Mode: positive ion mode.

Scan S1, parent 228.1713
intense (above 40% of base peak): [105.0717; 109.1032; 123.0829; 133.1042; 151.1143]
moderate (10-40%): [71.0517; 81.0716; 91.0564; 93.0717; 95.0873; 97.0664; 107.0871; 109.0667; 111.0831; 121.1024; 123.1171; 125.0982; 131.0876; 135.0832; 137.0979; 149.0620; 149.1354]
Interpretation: Candidate ion formulas, none certain: C11H22N3O2+, score 0.28. Low-mass fragments fit 151.1143 C10H15O+, 125.0982 C8H13O+, 123.0829 C8H11O+, 121.1024 C9H13+, 109.1032 C8H13+, 107.0871 C8H11+, 95.0873 C7H11+, 93.0717 C7H9+, 81.0716 C6H9+. tR 3.4 min.

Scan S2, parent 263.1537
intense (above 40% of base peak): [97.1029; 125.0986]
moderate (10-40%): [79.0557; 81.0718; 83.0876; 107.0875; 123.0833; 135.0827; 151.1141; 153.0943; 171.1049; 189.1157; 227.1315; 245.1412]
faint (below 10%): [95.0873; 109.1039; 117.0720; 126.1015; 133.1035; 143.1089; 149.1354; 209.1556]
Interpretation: Losses from the precursor: 2 H2O to 227.1315. Low-mass fragments fit 143.1089 C8H15O2+, 107.0875 C8H11+, 97.1029 C7H13+, 95.0873 C7H11+, 83.0876 C6H11+, 81.0718 C6H9+, 79.0557 C6H7+. tR 3.4 min.

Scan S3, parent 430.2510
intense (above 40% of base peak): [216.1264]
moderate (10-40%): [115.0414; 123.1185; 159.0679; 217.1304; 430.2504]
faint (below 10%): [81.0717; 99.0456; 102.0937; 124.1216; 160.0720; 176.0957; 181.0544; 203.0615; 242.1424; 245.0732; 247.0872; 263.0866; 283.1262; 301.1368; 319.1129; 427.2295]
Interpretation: Likely COC(=O)CCC(=O)OCCN1C(C)(C)CC(OC(=O)CCC(=O)OC)CC1(C)C (C21H35NO8, [M+H]+). Likely class: Carboxylic acids and derivatives. tR 3.4 min.
Ranked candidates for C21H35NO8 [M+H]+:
COC(=O)CCC(=O)OCCN1C(C)(C)CC(OC(=O)CCC(=O)OC)CC1(C)C (0.77)
not listed (0.23)
Peak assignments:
99.0456: C5H7O2+
123.1185: C9H15+
216.1264: C10H18NO4+
242.1424: C12H20NO4+ loss of C9H16O4
430.2504: precursor

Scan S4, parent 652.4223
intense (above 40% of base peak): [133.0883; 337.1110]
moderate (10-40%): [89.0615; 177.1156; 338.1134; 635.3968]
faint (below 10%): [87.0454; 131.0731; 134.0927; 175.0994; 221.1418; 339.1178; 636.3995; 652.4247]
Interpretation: Tentative composition C32H62NO12+. This spectrum alone may not be enough to confirm it. tR 3.5 min.

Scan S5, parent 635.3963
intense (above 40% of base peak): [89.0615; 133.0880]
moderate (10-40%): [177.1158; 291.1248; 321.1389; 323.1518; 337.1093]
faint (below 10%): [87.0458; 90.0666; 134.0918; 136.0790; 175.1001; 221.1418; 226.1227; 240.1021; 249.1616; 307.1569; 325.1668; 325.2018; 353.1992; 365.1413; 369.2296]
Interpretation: Low-mass fragments fit 89.0615 C4H9O2+, 87.0458 C4H7O2+. tR 3.5 min.

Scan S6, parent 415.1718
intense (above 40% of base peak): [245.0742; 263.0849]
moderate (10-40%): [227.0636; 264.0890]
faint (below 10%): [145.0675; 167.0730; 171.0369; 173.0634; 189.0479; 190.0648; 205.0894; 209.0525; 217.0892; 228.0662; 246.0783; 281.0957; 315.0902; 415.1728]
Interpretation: Candidate ion formulas, none certain: C22H27N2O4S+, score 0.13. tR 3.5 min.

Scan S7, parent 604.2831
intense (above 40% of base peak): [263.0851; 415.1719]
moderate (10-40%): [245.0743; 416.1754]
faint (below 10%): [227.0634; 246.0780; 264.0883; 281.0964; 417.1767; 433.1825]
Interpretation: Tentative composition C30H39N5NaO7+. Another ion of the same compound would help confirm this. tR 3.5 min.

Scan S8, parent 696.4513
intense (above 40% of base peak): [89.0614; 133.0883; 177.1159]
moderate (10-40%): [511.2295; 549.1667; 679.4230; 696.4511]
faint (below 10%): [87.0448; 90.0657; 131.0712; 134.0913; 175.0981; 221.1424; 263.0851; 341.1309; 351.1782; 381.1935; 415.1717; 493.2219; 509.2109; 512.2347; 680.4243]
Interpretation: Losses from the precursor: NH3 to 679.4230. Low-mass fragments fit 89.0614 C4H9O2+. tR 3.6 min.

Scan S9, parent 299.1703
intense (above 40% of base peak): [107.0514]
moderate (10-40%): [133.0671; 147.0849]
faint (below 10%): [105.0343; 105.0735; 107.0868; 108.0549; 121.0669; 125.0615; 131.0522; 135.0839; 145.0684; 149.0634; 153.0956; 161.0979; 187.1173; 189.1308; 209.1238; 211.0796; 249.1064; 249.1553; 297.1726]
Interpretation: Candidate ion formulas, none certain: C16H27O3S+, score 0.27. tR 3.6 min.

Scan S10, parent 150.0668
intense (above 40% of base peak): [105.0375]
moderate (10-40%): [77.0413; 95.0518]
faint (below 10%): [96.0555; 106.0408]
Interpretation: Ion C7H8N3O+, likely [M+H]+ of C7H7N3O; structure open. Some main peaks are unassigned, so the spectrum may be mixed. tR 3.7 min.

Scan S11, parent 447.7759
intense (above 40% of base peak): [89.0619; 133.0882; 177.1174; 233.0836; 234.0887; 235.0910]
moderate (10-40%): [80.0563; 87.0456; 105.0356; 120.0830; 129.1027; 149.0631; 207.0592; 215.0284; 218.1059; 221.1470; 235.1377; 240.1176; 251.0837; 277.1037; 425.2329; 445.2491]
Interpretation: Low-mass fragments fit 89.0619 C4H9O2+, 87.0456 C4H7O2+. tR 3.8 min.

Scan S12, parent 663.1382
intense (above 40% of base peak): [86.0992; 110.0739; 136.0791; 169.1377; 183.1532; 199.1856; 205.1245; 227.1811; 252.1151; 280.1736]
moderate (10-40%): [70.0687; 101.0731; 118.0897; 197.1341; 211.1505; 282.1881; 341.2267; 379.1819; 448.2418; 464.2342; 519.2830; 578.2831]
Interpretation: Low-mass fragments fit 101.0731 C4H9N2O+. tR 3.8 min.

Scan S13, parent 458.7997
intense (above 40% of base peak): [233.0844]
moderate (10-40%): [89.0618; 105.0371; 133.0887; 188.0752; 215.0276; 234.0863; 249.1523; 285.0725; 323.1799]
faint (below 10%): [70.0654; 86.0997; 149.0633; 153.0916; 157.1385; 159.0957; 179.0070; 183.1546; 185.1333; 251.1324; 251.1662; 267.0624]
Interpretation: Low-mass fragments fit 89.0618 C4H9O2+, 70.0654 C4H8N+. tR 3.9 min.

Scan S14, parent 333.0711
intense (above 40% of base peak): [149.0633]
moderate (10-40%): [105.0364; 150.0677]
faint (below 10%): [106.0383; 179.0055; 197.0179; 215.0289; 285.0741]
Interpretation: Candidate ion formulas, none certain: C16H14FN2O3S+, score 0.10. tR 3.9 min.

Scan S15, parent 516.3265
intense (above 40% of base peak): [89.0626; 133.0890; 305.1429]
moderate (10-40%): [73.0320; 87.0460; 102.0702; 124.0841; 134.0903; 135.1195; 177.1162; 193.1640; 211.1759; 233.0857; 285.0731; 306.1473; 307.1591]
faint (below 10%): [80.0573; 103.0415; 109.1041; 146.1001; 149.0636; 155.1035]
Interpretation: Low-mass fragments fit 87.0460 C4H7O2+. tR 4.0 min.

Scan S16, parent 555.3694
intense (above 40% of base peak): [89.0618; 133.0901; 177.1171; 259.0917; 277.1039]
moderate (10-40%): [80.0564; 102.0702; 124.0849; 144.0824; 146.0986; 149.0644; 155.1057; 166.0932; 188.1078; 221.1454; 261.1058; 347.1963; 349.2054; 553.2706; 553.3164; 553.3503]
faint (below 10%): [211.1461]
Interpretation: Low-mass fragments fit 89.0618 C4H9O2+. tR 4.0 min.

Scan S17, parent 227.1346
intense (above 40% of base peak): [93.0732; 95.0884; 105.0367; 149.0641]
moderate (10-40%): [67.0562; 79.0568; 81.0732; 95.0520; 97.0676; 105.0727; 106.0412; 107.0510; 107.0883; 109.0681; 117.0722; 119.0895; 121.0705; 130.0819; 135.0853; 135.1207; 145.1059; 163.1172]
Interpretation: Losses from the precursor: CH2O2 + H2O to 163.1172. Low-mass fragments fit 67.0562 C5H7+. tR 4.2 min.

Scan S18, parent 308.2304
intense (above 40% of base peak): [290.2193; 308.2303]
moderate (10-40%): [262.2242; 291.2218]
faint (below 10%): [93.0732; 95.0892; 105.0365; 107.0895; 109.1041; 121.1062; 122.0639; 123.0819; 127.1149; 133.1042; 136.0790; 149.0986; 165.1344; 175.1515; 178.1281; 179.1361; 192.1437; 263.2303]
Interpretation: Losses from the precursor: H2O to 290.2193, CH2O2 to 262.2242. tR 4.3 min.

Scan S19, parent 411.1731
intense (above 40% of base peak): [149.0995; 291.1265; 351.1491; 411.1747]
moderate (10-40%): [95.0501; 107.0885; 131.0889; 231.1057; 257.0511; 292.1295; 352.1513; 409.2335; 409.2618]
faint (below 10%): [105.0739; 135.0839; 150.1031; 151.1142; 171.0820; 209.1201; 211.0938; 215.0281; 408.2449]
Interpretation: Losses from the precursor: C2H4O2 to 351.1491. Low-mass fragments fit 151.1142 C10H15O+. tR 4.4 min.

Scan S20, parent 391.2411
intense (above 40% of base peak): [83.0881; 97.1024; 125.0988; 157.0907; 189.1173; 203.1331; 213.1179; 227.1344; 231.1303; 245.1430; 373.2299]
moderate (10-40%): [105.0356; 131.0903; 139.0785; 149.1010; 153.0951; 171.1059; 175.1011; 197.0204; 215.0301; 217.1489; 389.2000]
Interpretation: Losses from the precursor: H2O to 373.2299. Low-mass fragments fit 97.1024 C7H13+. tR 4.4 min.

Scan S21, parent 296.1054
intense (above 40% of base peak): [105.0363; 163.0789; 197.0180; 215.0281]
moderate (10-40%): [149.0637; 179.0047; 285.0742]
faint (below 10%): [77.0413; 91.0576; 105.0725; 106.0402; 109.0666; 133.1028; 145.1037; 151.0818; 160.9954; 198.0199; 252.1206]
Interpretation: Candidate ion formulas, none certain: C13H18N3O3S+, score 0.17. tR 4.5 min.

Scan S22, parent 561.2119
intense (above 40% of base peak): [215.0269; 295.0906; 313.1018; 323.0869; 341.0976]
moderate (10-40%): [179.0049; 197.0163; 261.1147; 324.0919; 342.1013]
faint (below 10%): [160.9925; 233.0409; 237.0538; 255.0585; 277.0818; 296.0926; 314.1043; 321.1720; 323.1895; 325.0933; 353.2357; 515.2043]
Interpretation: Candidate ion formulas, none certain: C27H33N2O11+, score 0.19; C24H37N2O11S+, score 0.09. tR 4.7 min.

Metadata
Source: Homo sapiens
Instrument: maXis
Preparation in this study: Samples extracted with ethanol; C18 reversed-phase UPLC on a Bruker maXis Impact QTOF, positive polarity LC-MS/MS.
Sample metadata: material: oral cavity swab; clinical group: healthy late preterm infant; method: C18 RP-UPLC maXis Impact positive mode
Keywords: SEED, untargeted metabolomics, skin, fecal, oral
